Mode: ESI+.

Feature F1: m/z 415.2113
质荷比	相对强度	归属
105.068	14	C8H9+
107.086	19	C8H11+
111.000	11
111.040	11
119.086	100	C9H11+
120.090	7
120.978	13	C2HO6+
123.082	16
135.079	33	C9H11O+
141.918	8
163.109	13
184.070	11
195.987	10
203.014	10
226.237	10
236.101	6
243.951	8
265.271	11
266.273	11
279.007	9
281.884	7
292.961	17
337.206	13
345.185	15
387.257	15
388.988	6
409.156	6
-> Likely formula C24H30O6 ([M+H]+, ion C24H31O6+). Eluted at 358 s.

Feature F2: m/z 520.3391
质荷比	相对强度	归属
49.908	4
86.093	4
87.099	3
93.043	5
122.096	3
124.997	17
136.115	3
172.168	4	C10H22NO+
181.185	3
184.043	3
184.072	100
185.074	11
186.071	3
198.970	3
207.133	3
258.129	4
281.880	3
291.051	4
313.189	3
331.043	4
333.130	3
353.115	3
369.192	5
375.206	4
378.025	3
402.153	3
423.219	3
478.978	3
-> Tentatively the lipid LPC 18:2 (C26H50NO7P, [M+H]+). Eluted at 385 s.

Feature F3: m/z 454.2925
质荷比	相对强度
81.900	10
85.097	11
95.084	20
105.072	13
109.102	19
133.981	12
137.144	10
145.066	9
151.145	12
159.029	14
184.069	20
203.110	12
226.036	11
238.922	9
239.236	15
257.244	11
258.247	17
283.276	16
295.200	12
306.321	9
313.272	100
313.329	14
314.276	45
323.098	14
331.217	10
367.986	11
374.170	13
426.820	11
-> Best ion formula, uncertain: C21H45NO7P+. Eluted at 395 s.

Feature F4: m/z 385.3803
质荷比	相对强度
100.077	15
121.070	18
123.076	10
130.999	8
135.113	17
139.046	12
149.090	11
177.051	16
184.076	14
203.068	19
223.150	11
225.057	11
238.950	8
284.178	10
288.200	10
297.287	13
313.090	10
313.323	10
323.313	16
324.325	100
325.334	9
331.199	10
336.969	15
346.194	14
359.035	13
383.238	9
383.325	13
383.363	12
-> Best ion formula, uncertain: C23H49N2O2+. A better scan would help confirm this. Some main peaks are unassigned, so the spectrum may be mixed. Eluted at 468 s.

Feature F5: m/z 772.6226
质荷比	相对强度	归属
119.088	7
125.003	9
146.981	8
161.097	7	C11H13O+
164.996	6	C4H6O5P+
168.066	7	C8H10NO3+
184.074	100
184.105	8
198.090	6	C13H12NO+
204.086	6
210.142	8
233.160	8
264.270	12
328.327	7
443.248	7
458.348	6
461.221	6
464.309	8	C23H47NO6P+
498.023	8
574.545	9
575.557	10	C42H71+
585.478	6
627.527	8
628.549	10
629.539	8
633.580	10	C41H77O4+
725.557	6
726.561	6
-> Likely formula C44H86NO7P ([M+H]+, ion C44H87NO7P+). Likely class: Glycerophospholipids. Eluted at 476 s.

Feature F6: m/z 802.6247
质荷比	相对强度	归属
81.068	7
95.086	7	C7H11+
144.067	6
164.988	7
169.042	10
184.072	100
185.075	16
204.086	9	C8H14NO5+
264.272	8
265.252	6	C18H33O+
329.025	8
338.957	7
483.784	9
507.253	8
554.305	6
554.333	8
603.600	7
605.547	9	C39H73O4+
622.609	7	C40H80NO3+
659.591	7
661.490	7
661.601	19
661.671	9
689.618	7	C41H86O5P+
725.542	6	C42H78O7P+ (loss of C3H11NO)
740.500	7
767.364	8
799.640	7
-> Best ion formula, uncertain: C45H89NO8P+. A better scan would help confirm this. Eluted at 485 s.

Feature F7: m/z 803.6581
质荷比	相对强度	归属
95.082	6
111.115	7
146.982	12
172.131	7	C9H18NO2+
173.048	7
184.073	100
185.078	11
186.079	13
261.053	6
264.276	7
265.249	6
295.005	7
353.272	6
355.277	6
367.376	7
401.205	6
432.007	7
434.067	6
510.382	6
512.189	7
603.529	6
603.561	10
622.495	7
659.601	9
661.604	18
662.608	9
745.482	6
758.573	7
-> Best ion formula, uncertain: C45H92N2O7P+. Eluted at 503 s.

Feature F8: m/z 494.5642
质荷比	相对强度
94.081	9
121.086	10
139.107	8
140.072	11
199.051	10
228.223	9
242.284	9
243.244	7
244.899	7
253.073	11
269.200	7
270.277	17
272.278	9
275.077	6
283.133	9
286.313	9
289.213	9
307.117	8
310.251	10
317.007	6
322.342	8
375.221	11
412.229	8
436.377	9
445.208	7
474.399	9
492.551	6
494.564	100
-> Best ion formula, uncertain: C34H72N+. A better scan would help confirm this. Eluted at 525 s.

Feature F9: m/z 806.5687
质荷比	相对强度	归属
86.098	7
146.983	20	C4H4O4P+
162.133	4
184.073	100
184.101	4
185.077	7
185.110	4
272.045	5	C14H11NO3P+
311.313	4
338.273	4
433.264	4
529.318	4
603.537	4	C39H71O4+
619.527	5	C39H71O5+
623.503	5
625.510	13
626.509	7
627.533	6	C41H71O4+
741.532	5
745.474	5
749.512	6	C43H74O8P+ (loss of C3H7N)
750.508	8	C42H73NO8P+ (loss of C4H8)
751.440	4
751.514	7
752.525	5	C42H75NO8P+ (loss of C4H6)
782.578	5
804.545	6
806.567	5	C46H81NO8P+ precursor
-> Probably PC 38:6, C46H80NO8P, as [M+H]+. Eluted at 572 s.

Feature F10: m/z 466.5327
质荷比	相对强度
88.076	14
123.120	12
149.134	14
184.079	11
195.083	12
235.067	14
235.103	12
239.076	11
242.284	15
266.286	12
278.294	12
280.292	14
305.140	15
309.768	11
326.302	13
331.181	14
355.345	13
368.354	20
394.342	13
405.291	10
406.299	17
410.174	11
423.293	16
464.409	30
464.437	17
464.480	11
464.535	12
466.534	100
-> Best ion formula, uncertain: C32H68N+. A better scan would help confirm this. Some main peaks are unassigned, so the spectrum may be mixed. Eluted at 576 s.

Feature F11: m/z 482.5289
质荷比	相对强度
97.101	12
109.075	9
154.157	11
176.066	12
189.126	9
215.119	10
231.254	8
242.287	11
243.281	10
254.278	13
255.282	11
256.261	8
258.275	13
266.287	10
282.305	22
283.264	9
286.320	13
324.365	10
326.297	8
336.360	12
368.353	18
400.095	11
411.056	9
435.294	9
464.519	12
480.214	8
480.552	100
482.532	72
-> Neutral losses: H2O to 464.519. Small ions: 97.101 C7H13+. Formula: undetermined. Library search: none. Eluted at 628 s.

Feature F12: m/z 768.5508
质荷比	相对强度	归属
81.070	17	C6H9+
95.085	20	C7H11+
98.985	18	H4O4P+
120.965	16
123.080	19	C8H11O+
124.083	17
125.086	14
129.091	16	C7H13O2+
146.981	17
147.116	17	C11H15+
157.098	16
164.006	52
184.074	100
186.085	19
195.105	16
286.303	15
329.945	15
338.269	19	C20H36NO3+
341.312	39
603.526	36
625.511	31
626.521	26	C37H73NO4P+
627.533	54	C41H71O4+
628.547	18
650.493	15
711.526	22	C41H76O7P+ (loss of C2H3NO)
723.497	25	C41H72O8P+ (loss of C2H7N)
766.537	25
-> Best ion formula, uncertain: C43H79NO8P+. Eluted at 631 s.

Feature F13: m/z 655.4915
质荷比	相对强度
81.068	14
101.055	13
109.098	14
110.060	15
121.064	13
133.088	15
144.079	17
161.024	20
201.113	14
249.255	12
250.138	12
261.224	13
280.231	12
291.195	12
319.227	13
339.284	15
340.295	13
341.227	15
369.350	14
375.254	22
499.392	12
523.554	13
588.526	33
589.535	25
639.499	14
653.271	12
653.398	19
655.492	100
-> Best ion formula, uncertain: C39H68NaO6+. This spectrum alone may not be enough to confirm it. Eluted at 675 s.

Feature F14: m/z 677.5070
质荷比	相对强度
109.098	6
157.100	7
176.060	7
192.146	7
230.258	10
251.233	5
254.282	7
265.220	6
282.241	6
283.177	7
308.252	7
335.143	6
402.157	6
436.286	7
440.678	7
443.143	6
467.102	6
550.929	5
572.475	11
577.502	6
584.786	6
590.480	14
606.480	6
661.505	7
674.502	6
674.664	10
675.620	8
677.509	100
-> Best ion formula, uncertain: C37H70N2NaO7+. This ion alone may not settle the call. Eluted at 686 s.

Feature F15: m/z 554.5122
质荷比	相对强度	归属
95.086	7	C7H11+
107.093	9
121.100	15	C9H13+
139.121	6
151.143	6
176.060	6
238.253	6	C16H32N+
247.244	7
252.269	40	C17H34N+
253.267	21
256.264	10	C16H34NO+
264.267	100	C18H34N+
265.270	14
266.269	9
270.308	6
272.248	6
282.279	16	C18H36NO+
282.314	6	C19H40N+
283.273	10
284.295	8	C18H38NO+
347.327	5
367.140	6
419.021	7
494.567	8
507.504	6
519.490	7
551.626	11
552.561	8
-> Probably Cer 34:1;O3, C34H67NO4, as [M+H]+. Eluted at 713 s.

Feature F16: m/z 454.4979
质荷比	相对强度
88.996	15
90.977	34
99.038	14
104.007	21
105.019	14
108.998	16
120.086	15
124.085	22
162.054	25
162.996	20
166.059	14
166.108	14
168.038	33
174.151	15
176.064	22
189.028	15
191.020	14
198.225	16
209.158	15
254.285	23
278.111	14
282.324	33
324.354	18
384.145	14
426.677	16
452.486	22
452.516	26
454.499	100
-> Best ion formula, uncertain: C30H64NO+. A better scan would help confirm this. Some main peaks are unassigned, so the spectrum may be mixed. Eluted at 733 s.

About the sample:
Study organism: Homo sapiens
Acquired on: maXis
Preparation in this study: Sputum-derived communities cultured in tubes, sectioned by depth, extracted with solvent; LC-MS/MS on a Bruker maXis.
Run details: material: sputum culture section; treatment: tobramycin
Title: 3D WinCF Tubes
Accession: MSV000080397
